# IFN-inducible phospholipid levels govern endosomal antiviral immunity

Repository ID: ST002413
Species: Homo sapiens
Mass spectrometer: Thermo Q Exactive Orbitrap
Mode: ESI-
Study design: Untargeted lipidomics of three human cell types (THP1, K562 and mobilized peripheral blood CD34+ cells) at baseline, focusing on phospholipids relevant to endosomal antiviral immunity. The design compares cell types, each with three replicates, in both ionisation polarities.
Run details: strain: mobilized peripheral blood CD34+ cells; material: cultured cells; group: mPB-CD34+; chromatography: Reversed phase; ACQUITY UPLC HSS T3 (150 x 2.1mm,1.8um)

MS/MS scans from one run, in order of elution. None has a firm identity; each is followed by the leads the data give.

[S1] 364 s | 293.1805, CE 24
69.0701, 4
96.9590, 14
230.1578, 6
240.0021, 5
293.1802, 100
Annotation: Likely formula C14H30O4S ([M-H]-, ion C14H29O4S-).

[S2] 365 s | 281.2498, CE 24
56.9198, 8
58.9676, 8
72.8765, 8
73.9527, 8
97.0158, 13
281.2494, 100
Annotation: Best ion formula, uncertain: C18H33O2-.

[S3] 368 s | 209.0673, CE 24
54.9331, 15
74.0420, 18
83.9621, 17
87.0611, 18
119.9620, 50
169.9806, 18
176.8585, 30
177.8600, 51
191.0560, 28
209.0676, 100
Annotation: Reads as inorganic or metal-containing ion. A better scan would help confirm this.

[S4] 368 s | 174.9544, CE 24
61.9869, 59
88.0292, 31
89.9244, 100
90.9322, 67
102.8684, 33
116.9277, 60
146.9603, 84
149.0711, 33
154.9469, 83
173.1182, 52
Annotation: Reads as inorganic or metal-containing ion.

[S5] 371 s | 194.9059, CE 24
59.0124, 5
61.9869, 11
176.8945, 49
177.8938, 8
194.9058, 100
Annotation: Reads as inorganic or metal-containing ion.

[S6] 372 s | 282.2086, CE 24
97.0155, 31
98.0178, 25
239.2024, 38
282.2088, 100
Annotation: Best ion formula, uncertain: C16H28NO3-.

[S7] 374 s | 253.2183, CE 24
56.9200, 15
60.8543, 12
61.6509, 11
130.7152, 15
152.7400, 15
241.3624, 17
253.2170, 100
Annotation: Best ion formula, uncertain: C16H29O2-. A better scan would help confirm this.

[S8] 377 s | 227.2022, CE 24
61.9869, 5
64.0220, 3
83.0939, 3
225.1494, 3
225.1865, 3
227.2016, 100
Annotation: Composition C14H27O2-; not identified further. A better scan would help confirm this.

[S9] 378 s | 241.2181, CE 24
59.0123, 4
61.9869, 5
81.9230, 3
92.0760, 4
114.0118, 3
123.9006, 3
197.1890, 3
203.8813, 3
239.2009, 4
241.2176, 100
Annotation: Best ion formula, uncertain: C15H29O2-. A better scan would help confirm this.

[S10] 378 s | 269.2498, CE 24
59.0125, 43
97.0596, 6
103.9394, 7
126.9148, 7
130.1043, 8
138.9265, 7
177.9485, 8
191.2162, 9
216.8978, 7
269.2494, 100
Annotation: Composition C17H33O2-; not identified further. A better scan would help confirm this. The spectrum may be mixed.

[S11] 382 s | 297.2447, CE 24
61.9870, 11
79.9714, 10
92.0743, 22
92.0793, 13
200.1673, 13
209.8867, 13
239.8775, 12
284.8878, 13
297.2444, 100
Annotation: Best ion formula, uncertain: C18H33O3-. A better scan would help confirm this. The spectrum may be mixed.

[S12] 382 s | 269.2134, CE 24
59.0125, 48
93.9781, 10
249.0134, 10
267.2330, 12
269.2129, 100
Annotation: Best ion formula, uncertain: C16H29O3-. The spectrum may be mixed.

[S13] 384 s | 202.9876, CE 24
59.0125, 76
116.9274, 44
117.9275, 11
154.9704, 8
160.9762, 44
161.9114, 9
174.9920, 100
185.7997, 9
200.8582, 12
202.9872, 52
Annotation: Neutral losses: CO to 174.9920, C2H2O to 160.9762. No formula scored well. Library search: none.

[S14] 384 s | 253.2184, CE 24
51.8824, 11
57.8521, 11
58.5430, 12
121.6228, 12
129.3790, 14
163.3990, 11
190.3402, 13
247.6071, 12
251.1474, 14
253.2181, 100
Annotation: Best ion formula, uncertain: C16H29O2-. A better scan would help confirm this. Much of the strong signal is not assigned to this ion.

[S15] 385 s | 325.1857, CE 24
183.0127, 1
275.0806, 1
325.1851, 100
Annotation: Likely formula C18H30O3S ([M-H]-, ion C18H29O3S-). A better scan would help confirm this.
Ranked candidates for C18H30O3S [M-H]-: 4-dodecan-3-ylbenzenesulfonic acid, CCCCCCCCCC(CC)c1ccc(S(=O)(=O)O)cc1 (0.13); 4-dodecan-6-ylbenzenesulfonic acid, CCCCCCC(CCCCC)c1ccc(S(=O)(=O)O)cc1 (0.06); Dodecylbenzenesulfonic acid, CCCCCCCCCCCCc1ccc(S(=O)(=O)O)cc1 (0.04); 2-dodecylbenzenesulfonic acid, CCCCCCCCCCCCc1ccccc1S(=O)(=O)O (0.04); 4-dodecan-2-ylbenzenesulfonic acid, CCCCCCCCCCC(C)c1ccc(S(=O)(=O)O)cc1 (0.04); none of these (0.69)
Assigned peaks: 183.0127 C8H7O3S- (loss of C10H22); 325.1851 precursor
